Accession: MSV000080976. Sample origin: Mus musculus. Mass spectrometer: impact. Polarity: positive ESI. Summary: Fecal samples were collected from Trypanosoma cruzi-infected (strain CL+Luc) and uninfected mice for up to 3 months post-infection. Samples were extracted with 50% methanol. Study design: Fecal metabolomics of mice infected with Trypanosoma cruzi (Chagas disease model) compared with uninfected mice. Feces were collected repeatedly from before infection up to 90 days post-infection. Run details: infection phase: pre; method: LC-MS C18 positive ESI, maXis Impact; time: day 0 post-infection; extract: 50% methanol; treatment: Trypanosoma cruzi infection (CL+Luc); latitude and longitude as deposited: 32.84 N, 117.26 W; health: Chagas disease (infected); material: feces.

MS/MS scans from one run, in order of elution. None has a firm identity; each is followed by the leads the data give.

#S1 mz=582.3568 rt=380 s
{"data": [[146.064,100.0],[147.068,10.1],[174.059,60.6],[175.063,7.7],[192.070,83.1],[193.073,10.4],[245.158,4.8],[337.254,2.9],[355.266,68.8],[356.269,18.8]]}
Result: Best ion formula, uncertain: C30H50N3O6S+. The selected precursor is its M+2 isotope peak.

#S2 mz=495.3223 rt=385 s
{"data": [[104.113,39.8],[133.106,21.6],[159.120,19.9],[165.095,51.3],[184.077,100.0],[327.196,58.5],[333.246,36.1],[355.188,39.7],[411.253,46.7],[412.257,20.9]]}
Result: Best ion formula, uncertain: C23H48N2O7P+. Another ion of the same compound would help confirm this.
Peak assignments: 184.077: C12H10NO+; 327.196: C14H32O6P+; 355.188: C15H32O7P+; 411.253: C19H40O7P+

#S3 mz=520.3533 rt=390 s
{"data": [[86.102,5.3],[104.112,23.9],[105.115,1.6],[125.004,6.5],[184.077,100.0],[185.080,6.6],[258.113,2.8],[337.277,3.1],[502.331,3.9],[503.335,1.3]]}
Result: Ranked ion formulas (unconfirmed): C30H51NO4P+ (66% of fragment height). The first would be C30H50NO4P as [M+H]+. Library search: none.

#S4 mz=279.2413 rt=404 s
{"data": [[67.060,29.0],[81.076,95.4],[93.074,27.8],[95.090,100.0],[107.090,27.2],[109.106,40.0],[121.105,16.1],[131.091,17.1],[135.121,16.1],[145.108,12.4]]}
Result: No formula scored well. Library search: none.

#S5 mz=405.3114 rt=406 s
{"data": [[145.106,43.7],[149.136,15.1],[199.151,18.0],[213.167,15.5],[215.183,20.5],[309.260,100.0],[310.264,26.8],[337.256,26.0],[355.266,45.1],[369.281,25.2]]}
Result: Best ion formula, uncertain: C27H42NaO+. Another ion of the same compound would help confirm this.

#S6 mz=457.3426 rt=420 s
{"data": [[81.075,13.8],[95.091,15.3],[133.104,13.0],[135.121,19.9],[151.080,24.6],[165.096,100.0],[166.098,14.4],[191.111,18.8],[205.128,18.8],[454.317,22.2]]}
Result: No formula scored well. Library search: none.

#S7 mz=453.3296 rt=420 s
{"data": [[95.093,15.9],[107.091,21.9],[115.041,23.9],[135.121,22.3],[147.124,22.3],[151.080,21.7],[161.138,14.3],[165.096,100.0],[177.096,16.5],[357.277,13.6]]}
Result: No formula scored well. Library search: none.

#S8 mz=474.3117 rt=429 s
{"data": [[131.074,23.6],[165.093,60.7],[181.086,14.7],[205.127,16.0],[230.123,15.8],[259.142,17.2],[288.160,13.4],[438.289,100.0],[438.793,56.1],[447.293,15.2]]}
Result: Losses from the precursor: 2 H2O to 438.289. No formula scored well. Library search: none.

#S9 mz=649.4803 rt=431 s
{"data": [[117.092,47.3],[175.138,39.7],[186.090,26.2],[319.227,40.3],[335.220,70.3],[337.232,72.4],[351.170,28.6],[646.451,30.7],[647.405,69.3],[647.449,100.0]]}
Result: Best ion formula, uncertain: C40H66NaO5+. Another ion of the same compound would help confirm this.

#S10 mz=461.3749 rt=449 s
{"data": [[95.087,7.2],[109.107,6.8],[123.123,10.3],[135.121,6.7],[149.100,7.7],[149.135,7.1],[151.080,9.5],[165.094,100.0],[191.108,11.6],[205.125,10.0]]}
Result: No formula scored well. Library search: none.

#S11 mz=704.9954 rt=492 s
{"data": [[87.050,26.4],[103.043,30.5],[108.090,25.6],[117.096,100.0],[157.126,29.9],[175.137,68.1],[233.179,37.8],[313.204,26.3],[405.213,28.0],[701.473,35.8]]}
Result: Ranked ion formulas (unconfirmed): C19H22BrF3KN4O14+ (54% of fragment height). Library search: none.

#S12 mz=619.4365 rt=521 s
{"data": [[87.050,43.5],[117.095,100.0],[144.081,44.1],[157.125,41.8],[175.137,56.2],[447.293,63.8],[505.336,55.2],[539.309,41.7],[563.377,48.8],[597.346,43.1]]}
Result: Losses from the precursor: C4H8 to 563.377. No formula scored well. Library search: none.

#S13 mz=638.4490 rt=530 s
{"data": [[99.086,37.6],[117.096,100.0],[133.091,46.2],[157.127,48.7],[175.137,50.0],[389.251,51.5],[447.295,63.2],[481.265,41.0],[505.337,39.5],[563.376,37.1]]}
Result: No formula scored well. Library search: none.

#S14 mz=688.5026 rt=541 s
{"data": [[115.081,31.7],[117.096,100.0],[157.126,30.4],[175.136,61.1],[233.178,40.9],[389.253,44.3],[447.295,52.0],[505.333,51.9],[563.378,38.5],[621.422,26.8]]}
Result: Best ion formula, uncertain: C37H70NO10+. This spectrum alone may not be enough to confirm it.

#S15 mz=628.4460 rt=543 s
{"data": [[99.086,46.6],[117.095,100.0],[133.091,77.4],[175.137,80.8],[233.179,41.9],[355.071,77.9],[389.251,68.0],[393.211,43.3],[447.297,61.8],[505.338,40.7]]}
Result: Likely siloxane background ion. This scan alone may not settle the call.

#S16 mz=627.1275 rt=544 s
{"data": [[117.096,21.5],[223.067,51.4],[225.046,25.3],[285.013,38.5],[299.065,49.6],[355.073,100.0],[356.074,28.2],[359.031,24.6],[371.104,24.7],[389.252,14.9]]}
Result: Likely siloxane background ion.

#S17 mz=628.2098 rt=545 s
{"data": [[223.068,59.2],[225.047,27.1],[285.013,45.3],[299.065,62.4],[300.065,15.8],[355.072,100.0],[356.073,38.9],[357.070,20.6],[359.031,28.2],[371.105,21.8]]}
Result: Likely siloxane background ion.

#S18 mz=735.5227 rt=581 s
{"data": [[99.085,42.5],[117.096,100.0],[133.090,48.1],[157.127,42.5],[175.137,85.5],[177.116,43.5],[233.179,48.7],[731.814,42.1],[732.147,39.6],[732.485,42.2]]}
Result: No formula scored well. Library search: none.

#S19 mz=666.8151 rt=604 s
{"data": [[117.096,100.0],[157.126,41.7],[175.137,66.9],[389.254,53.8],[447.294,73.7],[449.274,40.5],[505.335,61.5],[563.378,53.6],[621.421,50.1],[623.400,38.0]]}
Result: Likely inorganic or metal-containing ion. This scan alone may not settle the call.

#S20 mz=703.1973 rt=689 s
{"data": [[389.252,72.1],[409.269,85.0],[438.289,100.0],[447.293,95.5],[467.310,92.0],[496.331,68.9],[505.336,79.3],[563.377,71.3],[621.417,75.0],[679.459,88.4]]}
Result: No formula scored well. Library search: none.

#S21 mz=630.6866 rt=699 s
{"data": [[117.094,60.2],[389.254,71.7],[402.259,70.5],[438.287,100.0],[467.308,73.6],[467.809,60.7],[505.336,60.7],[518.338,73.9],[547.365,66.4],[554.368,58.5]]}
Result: Likely inorganic or metal-containing ion. This scan alone may not settle the call.

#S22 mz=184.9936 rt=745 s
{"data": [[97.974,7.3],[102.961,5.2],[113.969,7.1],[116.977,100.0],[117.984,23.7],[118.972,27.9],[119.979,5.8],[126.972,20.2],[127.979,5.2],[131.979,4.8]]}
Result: Likely inorganic or metal-containing ion.

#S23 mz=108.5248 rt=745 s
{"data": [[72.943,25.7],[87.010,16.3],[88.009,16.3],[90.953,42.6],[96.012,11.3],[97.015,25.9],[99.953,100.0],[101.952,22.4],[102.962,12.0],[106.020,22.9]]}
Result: Likely inorganic or metal-containing ion.
